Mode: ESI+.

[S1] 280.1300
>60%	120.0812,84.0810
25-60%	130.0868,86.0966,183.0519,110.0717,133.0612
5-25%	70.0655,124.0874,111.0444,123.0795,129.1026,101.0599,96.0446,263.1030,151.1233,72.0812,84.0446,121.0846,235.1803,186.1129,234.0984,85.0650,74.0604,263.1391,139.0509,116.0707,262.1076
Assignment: Tentatively Phe-Asn, NC(=O)CC(NC(=O)C(N)Cc1ccccc1)C(=O)O or a related isomer (C13H17N3O4, [M+H]+). Estimated probability 0.52. Elutes at 0.4 min.
Peaks: m/z 70.0655 C4H8N+; m/z 72.0812 C4H10N+; m/z 74.0604 C3H8NO+; m/z 84.0446 C4H6NO+; m/z 84.0810 C5H10N+; m/z 85.0650 C5H9O+; m/z 86.0966 C5H12N+; m/z 96.0446 C5H6NO+; m/z 101.0599 C5H9O2+; m/z 110.0717 C5H8N3+; m/z 111.0444 C6H7O2+; m/z 116.0707 C5H10NO2+; m/z 120.0812 C8H10N+; m/z 123.0795 C6H9N3+•; m/z 124.0874 C6H10N3+; m/z 129.1026 C6H13N2O+; m/z 130.0868 C6H12NO2+; m/z 133.0612 C4H9N2O3+; m/z 139.0509 C6H7N2O2+; m/z 151.1233 C9H15N2+; m/z 186.1129 C9H16NO3+ (loss of C4H2N2O); m/z 263.1030 C13H15N2O4+ (loss of NH3)
Possible structures for C13H17N3O4 [M+H]+ (probability): Phe-Asn, NC(=O)CC(NC(=O)C(N)Cc1ccccc1)C(=O)O, p=0.52; other, p=0.48

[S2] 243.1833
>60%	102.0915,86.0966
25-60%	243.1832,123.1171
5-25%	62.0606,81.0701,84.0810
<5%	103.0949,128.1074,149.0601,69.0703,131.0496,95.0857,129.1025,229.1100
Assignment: Fragments with one fitting formula: 123.1171 C9H15+, 102.0915 C5H12NO+, 86.0966 C5H12N+, 84.0810 C5H10N+, 81.0701 C6H9+, 62.0606 C2H8NO+. Elutes at 1.9 min.

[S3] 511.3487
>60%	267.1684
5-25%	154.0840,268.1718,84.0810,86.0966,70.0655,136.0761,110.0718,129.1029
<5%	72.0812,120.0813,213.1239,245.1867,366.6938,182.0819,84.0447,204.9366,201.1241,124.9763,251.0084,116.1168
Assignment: Ion formula probably C24H48N4NaO6+. Another ion of the same compound would help confirm this. Estimated probability 0.66. Elutes at 2.1 min.
Peaks: m/z 70.0655 C4H8N+; m/z 72.0812 C4H10N+; m/z 84.0810 C5H10N+; m/z 86.0966 C5H12N+; m/z 110.0718 C5H8N3+; m/z 120.0813 C8H10N+; m/z 129.1029 C6H13N2O+; m/z 136.0761 C8H10NO+; m/z 154.0840 C6H13NNaO2+; m/z 213.1239 C10H17N2O3+; m/z 267.1684 C12H24N2NaO3+

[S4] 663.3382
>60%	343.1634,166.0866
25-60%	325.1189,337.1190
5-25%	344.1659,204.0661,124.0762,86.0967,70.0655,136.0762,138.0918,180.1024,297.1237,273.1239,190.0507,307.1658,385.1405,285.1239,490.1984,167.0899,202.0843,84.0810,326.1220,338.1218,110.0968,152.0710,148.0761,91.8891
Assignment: Likely formula C17H24N2O4 ([2M+Na]+, ion C34H48N4NaO8+). Another ion of the same compound would help confirm this. Estimated probability 0.86. Elutes at 3.3 min.
Peaks: m/z 70.0655 C4H8N+; m/z 84.0810 C5H10N+; m/z 86.0967 C5H12N+; m/z 110.0968 C7H12N+; m/z 124.0762 C7H10NO+; m/z 136.0762 C8H10NO+; m/z 138.0918 C8H12NO+; m/z 148.0761 C9H10NO+; m/z 152.0710 C8H10NO2+; m/z 166.0866 C9H12NO2+; m/z 180.1024 C10H14NO2+; m/z 190.0507 C10H8NO3+; m/z 202.0843 C10H13NNaO2+; m/z 204.0661 C11H10NO3+; m/z 273.1239 C15H17N2O3+; m/z 285.1239 C16H17N2O3+; m/z 297.1237 C17H17N2O3+; m/z 307.1658 C16H23N2O4+; m/z 325.1189 C18H17N2O4+; m/z 337.1190 C19H17N2O4+; m/z 343.1634 C17H24N2NaO4+; m/z 385.1405 C20H21N2O6+

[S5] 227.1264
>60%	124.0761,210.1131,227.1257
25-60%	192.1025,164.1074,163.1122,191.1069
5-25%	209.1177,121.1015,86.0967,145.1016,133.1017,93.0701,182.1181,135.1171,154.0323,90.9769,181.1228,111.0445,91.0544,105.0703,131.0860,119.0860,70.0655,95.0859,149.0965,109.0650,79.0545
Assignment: Fragments with one fitting formula: 163.1122 C11H15O+, 149.0965 C10H13O+, 135.1171 C10H15+, 133.1017 C10H13+, 121.1015 C9H13+, 119.0860 C9H11+, 111.0445 C6H7O2+, 109.0650 C7H9O+, 105.0703 C8H9+, 95.0859 C7H11+, 93.0701 C7H9+, 91.0544 C7H7+, 86.0967 C5H12N+, 79.0545 C6H7+, 70.0655 C4H8N+. Elutes at 2.4 min.

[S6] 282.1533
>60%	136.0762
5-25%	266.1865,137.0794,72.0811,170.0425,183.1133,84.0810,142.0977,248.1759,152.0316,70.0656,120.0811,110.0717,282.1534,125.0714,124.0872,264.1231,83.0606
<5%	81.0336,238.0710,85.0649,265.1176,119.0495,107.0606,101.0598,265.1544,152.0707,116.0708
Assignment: Tentatively Val-Tyr, CC(C)C(N)C(=O)NC(Cc1ccc(O)cc1)C(=O)O or a related isomer (C14H20N2O4, [M+H]+). The selected precursor is its M+1 isotope peak. Estimated probability 0.58. Elutes at 0.7 min.

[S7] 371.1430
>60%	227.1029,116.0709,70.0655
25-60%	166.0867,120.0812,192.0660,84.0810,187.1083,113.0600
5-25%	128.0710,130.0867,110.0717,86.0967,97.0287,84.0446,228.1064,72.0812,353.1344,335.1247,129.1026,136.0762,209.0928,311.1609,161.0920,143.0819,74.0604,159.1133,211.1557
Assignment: Formula candidates: C14H24N2NaO8+ (score 0.55, explains 86%). Top candidate: [M+Na]+ of C14H24N2O8. If C14H24N2NaO8+: assigned ions: 227.1029 C10H15N2O4+, 209.0928 C10H13N2O3+, 192.0660 C10H10NO3+, 187.1083 C8H15N2O3+, 166.0867 C9H12NO2+, 161.0920 C6H13N2O3+, 159.1133 C7H15N2O2+, 143.0819 C6H11N2O2+, 136.0762 C8H10NO+, 130.0867 C6H12NO2+, 129.1026 C6H13N2O+, 128.0710 C6H10NO2+, 120.0812 C8H10N+, 116.0709 C5H10NO2+, 113.0600 C6H9O2+, 97.0287 C5H5O2+, 86.0967 C5H12N+, 84.0810 C5H10N+, 84.0446 C4H6NO+, 74.0604 C3H8NO+, 72.0812 C4H10N+, 70.0655 C4H8N+. Elutes at 0.5 min.

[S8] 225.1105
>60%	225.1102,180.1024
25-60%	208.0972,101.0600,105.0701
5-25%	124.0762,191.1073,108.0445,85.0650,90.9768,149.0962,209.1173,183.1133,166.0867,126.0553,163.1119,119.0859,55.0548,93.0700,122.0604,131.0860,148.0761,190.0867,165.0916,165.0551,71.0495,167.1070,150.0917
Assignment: Ion formula probably C10H18NaO4+. The call may need more than this one scan. Elutes at 2.5 min.

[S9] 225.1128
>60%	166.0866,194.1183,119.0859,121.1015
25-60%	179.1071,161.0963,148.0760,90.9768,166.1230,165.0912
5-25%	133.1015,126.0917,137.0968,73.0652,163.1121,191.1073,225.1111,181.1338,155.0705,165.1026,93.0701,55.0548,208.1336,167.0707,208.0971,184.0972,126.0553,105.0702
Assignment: Likely formula C12H16O4 ([M+H]+, ion C12H17O4+). Elutes at 2.7 min.

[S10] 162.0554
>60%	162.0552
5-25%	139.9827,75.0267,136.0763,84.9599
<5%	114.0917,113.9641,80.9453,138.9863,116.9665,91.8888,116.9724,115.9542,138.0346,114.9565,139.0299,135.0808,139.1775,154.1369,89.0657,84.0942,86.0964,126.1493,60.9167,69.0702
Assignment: Ion formula probably C9H8NO2+. The call may need more than this one scan. Elutes at 2.4 min.

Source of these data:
Organism or sample type: Homo sapiens
Mass spectrometer: Q Exactive
Method: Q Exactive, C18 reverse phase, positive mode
Material form: aqueous
Extract: methanol-water (1:1)
Treatment: omnivore diet
Material: feces
Dataset: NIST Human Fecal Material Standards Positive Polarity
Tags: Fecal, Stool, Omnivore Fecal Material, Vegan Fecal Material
